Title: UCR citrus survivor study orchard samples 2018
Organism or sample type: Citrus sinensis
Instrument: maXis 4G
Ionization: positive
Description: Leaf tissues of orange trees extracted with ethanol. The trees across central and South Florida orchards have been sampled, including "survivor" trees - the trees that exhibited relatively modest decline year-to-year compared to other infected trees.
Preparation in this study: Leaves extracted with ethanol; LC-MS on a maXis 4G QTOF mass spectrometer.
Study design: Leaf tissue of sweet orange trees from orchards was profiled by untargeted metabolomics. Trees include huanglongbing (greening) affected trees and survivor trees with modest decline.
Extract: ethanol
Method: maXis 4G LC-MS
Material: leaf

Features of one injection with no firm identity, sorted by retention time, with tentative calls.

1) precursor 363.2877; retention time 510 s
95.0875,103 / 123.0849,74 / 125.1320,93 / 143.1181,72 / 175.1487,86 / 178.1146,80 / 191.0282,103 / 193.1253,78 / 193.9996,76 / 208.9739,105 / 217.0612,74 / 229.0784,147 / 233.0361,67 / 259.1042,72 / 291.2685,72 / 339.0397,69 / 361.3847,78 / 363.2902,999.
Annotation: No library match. No formula scored well. Fragments with one fitting formula: 143.1181 C7H15N2O+, 125.1320 C9H17+.

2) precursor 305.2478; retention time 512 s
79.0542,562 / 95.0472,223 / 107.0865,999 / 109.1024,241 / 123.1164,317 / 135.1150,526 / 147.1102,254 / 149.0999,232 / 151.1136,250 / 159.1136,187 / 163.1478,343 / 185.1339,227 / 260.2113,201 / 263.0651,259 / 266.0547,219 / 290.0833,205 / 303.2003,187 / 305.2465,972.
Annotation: Ion formula C20H33O2+; adduct and structure open. Some main peaks are unassigned, so the spectrum may be mixed.

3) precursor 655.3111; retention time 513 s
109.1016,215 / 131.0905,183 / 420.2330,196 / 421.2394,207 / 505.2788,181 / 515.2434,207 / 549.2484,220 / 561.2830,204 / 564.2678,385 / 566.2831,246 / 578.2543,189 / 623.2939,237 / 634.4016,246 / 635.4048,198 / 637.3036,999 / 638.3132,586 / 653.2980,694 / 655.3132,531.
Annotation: Ion formula probably C37H43N4O7+. This scan alone may not settle the call. (p = 0.69).
Peak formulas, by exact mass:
655.3132: precursor
637.3036: C37H41N4O6+
578.2543: C36H36NO6+
549.2484: C33H33N4O4+
515.2434: C32H35O6+
421.2394: C28H29N4+
420.2330: C30H30NO+
109.1016: C8H13+

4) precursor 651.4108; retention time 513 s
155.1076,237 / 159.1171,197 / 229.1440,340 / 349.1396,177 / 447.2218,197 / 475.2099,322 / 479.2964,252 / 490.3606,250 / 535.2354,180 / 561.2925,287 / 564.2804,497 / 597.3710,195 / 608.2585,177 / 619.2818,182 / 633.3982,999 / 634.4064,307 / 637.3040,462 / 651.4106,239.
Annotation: C36H59O10+; most likely C36H58O10 as [M+H]+. No structure assigned. Some main peaks are unassigned, so the spectrum may be mixed.

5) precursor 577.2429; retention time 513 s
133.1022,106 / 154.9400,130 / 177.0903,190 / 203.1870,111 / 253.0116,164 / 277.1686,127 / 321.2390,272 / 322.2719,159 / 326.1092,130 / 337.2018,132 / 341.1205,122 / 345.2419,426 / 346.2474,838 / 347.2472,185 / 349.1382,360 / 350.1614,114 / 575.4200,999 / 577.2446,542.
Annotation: Ion formula probably C31H38NaO9+. This scan alone may not settle the call.

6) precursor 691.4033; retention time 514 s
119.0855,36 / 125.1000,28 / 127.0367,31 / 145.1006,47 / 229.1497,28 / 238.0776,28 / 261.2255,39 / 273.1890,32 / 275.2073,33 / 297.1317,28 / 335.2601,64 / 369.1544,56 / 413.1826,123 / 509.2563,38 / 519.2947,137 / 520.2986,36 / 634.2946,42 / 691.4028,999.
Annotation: Ion formula probably C36H60NaO11+.

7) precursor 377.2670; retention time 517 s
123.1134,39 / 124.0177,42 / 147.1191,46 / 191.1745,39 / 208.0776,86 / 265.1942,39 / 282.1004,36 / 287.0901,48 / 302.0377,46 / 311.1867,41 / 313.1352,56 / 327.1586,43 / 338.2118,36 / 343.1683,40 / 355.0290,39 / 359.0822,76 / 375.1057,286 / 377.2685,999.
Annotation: Ion formula C21H38NaO4+; adduct and structure open. Another ion of the same compound would help confirm this.

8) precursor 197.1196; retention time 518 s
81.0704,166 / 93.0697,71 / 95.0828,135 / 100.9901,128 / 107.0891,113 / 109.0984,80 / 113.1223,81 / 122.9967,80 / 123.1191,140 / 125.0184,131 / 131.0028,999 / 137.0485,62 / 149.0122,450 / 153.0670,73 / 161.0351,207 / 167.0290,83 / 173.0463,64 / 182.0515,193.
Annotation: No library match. No formula scored well. Neutral losses: C2H2O3 to 123.1191. Fragments with one fitting formula: 81.0704 C6H9+.

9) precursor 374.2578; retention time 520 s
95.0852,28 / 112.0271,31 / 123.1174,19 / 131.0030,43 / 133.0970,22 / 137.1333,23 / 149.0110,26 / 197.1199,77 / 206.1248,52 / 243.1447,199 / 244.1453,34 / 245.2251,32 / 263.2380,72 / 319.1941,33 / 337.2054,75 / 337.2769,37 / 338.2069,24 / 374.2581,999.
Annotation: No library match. No formula scored well. Fragments with one fitting formula: 133.0970 C5H13N2O2+, 123.1174 C9H15+, 95.0852 C7H11+.

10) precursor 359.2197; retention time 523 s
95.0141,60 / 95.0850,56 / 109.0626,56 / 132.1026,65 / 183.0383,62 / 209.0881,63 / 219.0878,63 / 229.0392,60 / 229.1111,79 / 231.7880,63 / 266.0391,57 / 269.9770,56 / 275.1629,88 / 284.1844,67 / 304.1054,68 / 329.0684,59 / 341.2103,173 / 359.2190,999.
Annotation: C20H32NaO4+; most likely C20H32O4 as [M+Na]+. No structure assigned.

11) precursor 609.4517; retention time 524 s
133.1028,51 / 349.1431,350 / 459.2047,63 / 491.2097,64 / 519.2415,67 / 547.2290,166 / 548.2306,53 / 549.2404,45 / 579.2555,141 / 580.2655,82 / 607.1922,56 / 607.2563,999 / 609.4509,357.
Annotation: Ion formula probably C39H61O5+. This scan alone may not settle the call. Some main peaks are unassigned, so the spectrum may be mixed.

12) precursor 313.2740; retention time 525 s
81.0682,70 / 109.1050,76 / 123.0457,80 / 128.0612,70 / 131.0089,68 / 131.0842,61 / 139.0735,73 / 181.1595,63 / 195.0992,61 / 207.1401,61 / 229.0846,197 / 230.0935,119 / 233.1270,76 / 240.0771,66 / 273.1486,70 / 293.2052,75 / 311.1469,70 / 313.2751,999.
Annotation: Ion formula probably C19H37O3+. This scan alone may not settle the call.

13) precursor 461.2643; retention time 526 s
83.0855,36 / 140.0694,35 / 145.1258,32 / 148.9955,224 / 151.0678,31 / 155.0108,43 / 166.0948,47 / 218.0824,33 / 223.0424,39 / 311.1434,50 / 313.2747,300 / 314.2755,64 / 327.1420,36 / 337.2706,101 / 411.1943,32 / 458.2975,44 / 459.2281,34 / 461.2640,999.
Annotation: Ion formula probably C21H43NaO7P+.

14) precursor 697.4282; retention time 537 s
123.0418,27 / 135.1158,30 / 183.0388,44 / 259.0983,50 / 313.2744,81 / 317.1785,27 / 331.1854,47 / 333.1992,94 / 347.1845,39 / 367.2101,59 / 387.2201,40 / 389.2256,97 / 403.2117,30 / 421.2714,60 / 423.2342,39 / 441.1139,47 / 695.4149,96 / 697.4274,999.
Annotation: Ion formula probably C39H62NaO9+. This scan alone may not settle the call.

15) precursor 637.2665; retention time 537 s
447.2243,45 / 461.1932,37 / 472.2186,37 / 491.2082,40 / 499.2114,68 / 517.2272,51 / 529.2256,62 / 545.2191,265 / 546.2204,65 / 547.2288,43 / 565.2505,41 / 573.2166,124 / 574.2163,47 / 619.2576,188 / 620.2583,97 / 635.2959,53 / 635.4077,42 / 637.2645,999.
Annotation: Ion formula probably C36H37N4O7+. Likely class: Tetrapyrroles and derivatives. (p = 0.73).
Peak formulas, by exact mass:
637.2645: precursor
619.2576: C36H35N4O6+
545.2191: C33H29N4O4+
517.2272: C34H31NO4+•
491.2082: C30H27N4O3+
461.1932: C26H27N3O5+•

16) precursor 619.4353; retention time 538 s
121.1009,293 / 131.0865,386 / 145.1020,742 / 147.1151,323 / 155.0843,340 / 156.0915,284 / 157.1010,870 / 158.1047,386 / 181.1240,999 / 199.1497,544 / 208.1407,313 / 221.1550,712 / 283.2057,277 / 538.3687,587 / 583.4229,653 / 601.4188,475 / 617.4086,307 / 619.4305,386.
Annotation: Ion formula probably C40H59O5+.

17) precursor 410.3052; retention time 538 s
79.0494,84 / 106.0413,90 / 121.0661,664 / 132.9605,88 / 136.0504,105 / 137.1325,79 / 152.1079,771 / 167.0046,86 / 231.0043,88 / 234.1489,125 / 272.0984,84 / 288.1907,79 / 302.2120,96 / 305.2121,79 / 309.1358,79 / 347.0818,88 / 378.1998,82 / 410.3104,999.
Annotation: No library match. No formula scored well. Fragments with one fitting formula: 137.1325 C10H17+.

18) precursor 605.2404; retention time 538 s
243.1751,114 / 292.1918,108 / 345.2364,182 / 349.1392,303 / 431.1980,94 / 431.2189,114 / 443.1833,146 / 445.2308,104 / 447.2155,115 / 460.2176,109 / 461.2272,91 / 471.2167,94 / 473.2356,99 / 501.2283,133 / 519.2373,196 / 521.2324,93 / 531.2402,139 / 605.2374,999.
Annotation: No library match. No formula scored well. Neutral losses: C2H2O3 to 531.2402.

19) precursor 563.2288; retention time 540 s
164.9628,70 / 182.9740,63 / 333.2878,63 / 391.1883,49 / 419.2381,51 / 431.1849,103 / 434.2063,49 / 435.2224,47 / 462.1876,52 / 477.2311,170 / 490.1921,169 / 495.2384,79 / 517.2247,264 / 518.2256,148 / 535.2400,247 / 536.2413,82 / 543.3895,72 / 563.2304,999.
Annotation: Ion formula probably C33H31N4O5+. This scan alone may not settle the call.

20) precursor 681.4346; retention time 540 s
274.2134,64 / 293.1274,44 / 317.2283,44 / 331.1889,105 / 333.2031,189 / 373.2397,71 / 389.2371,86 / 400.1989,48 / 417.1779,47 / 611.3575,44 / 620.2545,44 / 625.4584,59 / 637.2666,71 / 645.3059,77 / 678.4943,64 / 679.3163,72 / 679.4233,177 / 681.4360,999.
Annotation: Ion formula probably C39H62NaO8+. This scan alone may not settle the call.

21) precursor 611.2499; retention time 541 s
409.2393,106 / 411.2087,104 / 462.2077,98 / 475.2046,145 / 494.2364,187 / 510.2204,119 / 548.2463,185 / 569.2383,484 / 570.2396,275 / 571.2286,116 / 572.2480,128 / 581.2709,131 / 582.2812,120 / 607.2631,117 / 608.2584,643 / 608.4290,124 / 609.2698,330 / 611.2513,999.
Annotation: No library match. No formula scored well. Neutral losses: C2H2O to 569.2383.

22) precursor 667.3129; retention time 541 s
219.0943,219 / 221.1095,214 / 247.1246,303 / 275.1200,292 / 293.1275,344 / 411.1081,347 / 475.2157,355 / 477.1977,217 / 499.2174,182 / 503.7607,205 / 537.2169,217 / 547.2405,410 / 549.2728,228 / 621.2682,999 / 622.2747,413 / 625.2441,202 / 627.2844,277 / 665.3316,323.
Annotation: Ion formula probably C38H43N4O7+. This scan alone may not settle the call.

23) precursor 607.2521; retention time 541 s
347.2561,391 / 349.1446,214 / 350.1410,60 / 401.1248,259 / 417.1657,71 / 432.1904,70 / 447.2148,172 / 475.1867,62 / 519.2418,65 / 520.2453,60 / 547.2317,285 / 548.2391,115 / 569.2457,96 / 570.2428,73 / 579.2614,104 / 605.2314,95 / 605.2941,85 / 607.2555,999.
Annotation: Ion formula probably C32H40NaO10+. (p = 0.58).
Peak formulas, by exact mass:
607.2555: precursor
547.2317: C30H36NaO8+
447.2148: C26H32NaO5+
432.1904: C25H29NaO5+•
401.1248: C21H21O8+
349.1446: C22H21O4+

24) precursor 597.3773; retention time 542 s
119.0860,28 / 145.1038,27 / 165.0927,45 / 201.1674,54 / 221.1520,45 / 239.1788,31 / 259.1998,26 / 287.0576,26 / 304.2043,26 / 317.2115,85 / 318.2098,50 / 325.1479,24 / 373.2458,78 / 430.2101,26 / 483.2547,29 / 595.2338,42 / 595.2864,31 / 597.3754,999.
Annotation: Ion formula probably C34H54NaO7+. This scan alone may not settle the call.

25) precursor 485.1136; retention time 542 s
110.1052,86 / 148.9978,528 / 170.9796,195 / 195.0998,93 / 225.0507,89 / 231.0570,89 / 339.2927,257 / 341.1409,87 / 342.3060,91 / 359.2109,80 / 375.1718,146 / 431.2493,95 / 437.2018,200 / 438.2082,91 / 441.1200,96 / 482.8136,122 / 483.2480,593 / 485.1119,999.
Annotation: Ion formula probably C23H21F3N2NaO3S+. Another ion of the same compound would help confirm this.
